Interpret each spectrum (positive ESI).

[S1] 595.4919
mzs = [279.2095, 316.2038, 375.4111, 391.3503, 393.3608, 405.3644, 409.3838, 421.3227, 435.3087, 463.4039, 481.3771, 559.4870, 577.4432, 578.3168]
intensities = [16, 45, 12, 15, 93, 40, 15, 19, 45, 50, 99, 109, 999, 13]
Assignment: Tentative composition C36H67O6+. This scan alone may not settle the call. Much of the strong signal is not assigned to this ion. RT = 510 s

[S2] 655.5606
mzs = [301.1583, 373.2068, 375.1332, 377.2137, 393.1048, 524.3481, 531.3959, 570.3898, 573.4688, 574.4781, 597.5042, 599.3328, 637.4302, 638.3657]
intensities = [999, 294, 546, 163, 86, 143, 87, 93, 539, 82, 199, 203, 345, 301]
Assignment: Tentative composition C38H75N2O6+. This scan alone may not settle the call. RT = 531 s

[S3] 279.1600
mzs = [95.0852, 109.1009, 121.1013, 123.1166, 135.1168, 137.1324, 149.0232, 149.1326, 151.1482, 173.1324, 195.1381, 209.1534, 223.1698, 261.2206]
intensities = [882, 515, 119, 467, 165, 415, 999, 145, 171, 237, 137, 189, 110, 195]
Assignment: C16H23O4+; most likely C16H22O4 as [M+H]+. No structure assigned. Likely class: Benzene and substituted derivatives. Estimated probability 0.96. RT = 521 s.
Chance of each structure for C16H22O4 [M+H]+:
  Dibutyl phthalate, CCCCOC(=O)c1ccccc1C(=O)OCCCC 30%
  Diisobutyl phthalate, CC(C)COC(=O)c1ccccc1C(=O)OCC(C)C 10%
  MEHP, CCCCC(CC)COC(=O)c1ccccc1C(=O)O 4%
  other 56%
Annotated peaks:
  223.1698: C14H23O2+ (loss of C2O2)
  209.1534: C13H21O2+ (loss of C3H2O2)
  195.1381: C12H19O2+ (loss of C4H4O2)
  173.1324: C13H17+
  151.1482: C11H19+
  149.1326: C11H17+
  149.0232: C8H5O3+
  137.1324: C10H17+
  135.1168: C10H15+
  123.1166: C9H15+
  121.1013: C9H13+
  109.1009: C8H13+
  95.0852: C7H11+

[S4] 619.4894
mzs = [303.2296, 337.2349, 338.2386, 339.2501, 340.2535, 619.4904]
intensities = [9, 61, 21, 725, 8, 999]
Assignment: Tentative composition C36H68NaO6+. Estimated probability 0.61. RT = 535 s.
Annotated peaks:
  619.4904: C36H68NaO6+ (precursor)
  339.2501: C18H36NaO4+
  337.2349: C18H34NaO4+

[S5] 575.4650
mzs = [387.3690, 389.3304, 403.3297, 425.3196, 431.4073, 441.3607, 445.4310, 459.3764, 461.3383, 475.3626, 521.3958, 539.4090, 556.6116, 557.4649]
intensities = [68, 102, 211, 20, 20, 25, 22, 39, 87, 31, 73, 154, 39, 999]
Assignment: Tentative composition C36H63O5+. Much of the strong signal is not assigned to this ion. RT = 520 s

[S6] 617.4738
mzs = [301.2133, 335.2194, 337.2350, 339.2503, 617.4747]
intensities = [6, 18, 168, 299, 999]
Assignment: Tentative composition C36H66NaO6+. Estimated probability 0.68. RT = 522 s.
Annotated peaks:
  617.4747: C36H66NaO6+ (precursor)
  339.2503: C18H36NaO4+
  337.2350: C18H34NaO4+
  335.2194: C18H32NaO4+

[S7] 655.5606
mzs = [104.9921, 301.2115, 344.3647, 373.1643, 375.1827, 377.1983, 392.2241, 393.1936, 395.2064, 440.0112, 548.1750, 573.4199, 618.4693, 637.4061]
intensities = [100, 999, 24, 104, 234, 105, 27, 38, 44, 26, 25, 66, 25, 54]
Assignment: Tentative composition C38H75N2O6+. This scan alone may not settle the call. Estimated probability 0.78. RT = 530 s.
Annotated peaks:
  301.2115: C15H29N2O4+

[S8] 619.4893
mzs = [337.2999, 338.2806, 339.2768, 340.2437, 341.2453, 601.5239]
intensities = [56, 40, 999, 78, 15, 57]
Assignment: Tentative composition C36H68NaO6+. This scan alone may not settle the call. RT = 526 s

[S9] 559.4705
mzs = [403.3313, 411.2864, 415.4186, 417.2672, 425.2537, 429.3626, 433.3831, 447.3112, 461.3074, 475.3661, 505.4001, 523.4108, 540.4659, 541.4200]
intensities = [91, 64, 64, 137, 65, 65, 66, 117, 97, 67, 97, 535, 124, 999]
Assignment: The ion is C36H63O4+. This scan alone may not settle the call. Much of the strong signal is not assigned to this ion. RT = 509 s

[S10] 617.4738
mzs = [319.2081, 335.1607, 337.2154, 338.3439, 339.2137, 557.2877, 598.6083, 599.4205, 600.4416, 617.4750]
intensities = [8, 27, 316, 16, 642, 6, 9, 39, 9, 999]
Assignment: Tentative composition C36H66NaO6+. This scan alone may not settle the call. Estimated probability 0.88. RT = 522 s.
Annotated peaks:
  617.4750: C36H66NaO6+ (precursor)
  339.2137: C17H32NaO5+

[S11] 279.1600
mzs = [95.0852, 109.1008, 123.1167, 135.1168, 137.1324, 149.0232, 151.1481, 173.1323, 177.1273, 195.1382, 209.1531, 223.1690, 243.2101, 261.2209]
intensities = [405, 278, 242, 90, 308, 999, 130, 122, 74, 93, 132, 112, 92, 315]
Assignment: C16H23O4+; most likely C16H22O4 as [M+H]+. No structure assigned. Likely class: Benzene and substituted derivatives. Estimated probability 0.97. RT = 531 s.
Chance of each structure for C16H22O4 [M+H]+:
  Dibutyl phthalate, CCCCOC(=O)c1ccccc1C(=O)OCCCC 30%
  Diisobutyl phthalate, CC(C)COC(=O)c1ccccc1C(=O)OCC(C)C 10%
  MEHP, CCCCC(CC)COC(=O)c1ccccc1C(=O)O 4%
  other 56%
Annotated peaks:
  223.1690: C14H23O2+ (loss of C2O2)
  209.1531: C13H21O2+ (loss of C3H2O2)
  195.1382: C12H19O2+ (loss of C4H4O2)
  177.1273: C12H17O+
  173.1323: C13H17+
  151.1481: C11H19+
  149.0232: C8H5O3+
  137.1324: C10H17+
  135.1168: C10H15+
  123.1167: C9H15+
  109.1008: C8H13+
  95.0852: C7H11+

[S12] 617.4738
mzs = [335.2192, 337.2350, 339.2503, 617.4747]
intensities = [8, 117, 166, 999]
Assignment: Tentative composition C36H66NaO6+. Estimated probability 0.68. RT = 512 s.
Annotated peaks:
  617.4747: C36H66NaO6+ (precursor)
  339.2503: C18H36NaO4+
  337.2350: C18H34NaO4+
  335.2192: C18H32NaO4+

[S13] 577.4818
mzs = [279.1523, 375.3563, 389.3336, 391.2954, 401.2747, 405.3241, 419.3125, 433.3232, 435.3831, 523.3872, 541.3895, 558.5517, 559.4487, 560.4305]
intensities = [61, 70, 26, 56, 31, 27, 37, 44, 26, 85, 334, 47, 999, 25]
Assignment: The ion is C36H65O5+. This scan alone may not settle the call. Much of the strong signal is not assigned to this ion. RT = 513 s

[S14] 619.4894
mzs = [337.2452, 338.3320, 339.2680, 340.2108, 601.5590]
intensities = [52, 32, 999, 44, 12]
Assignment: Tentative composition C36H68NaO6+. RT = 535 s.
Annotated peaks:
  339.2680: C24H35O+

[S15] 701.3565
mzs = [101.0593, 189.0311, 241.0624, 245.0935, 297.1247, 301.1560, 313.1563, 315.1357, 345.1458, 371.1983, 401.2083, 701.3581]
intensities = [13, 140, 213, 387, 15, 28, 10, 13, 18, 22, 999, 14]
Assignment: Tentative composition C35H59O10P2+. Estimated probability 0.75. RT = 525 s.
Annotated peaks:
  701.3581: C35H59O10P2+ (precursor)
  401.2083: C20H34O6P+
  245.0935: C11H18O4P+
  241.0624: C11H14O4P+
  189.0311: C7H10O4P+

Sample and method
Sample origin: Homo sapiens
MS platform: LTQ Velos ETD
Material: blood plasma
Method: LC-MS/MS lipidomics positive mode
Clinical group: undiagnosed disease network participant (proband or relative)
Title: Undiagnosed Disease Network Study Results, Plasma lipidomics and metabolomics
